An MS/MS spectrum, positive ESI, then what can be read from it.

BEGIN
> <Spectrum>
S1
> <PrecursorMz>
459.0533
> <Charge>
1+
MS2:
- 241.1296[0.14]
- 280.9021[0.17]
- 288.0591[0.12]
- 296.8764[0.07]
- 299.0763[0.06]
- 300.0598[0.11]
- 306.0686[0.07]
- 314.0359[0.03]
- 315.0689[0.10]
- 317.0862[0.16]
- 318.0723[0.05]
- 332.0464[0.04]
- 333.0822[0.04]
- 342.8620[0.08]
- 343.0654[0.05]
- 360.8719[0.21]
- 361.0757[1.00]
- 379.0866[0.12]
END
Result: Precursor loses HPO3 to 379.0866, H3PO4 to 361.0757. No formula scored well. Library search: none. Retention 0.3 min.

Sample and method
Organism: Homo sapiens
Mass spectrometer: Q Exactive
Preparation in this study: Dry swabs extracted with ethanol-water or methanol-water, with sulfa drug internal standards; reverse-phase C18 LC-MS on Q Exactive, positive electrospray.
Sample: time: day 7; material: saliva swab; extract: methanol-water (4:1); method: C18 reverse phase, positive ESI, Q Exactive; treatment: bacteriophage therapy with antibiotics; clinical group: Staphylococcus aureus device infection
Data set: Bacteriophage
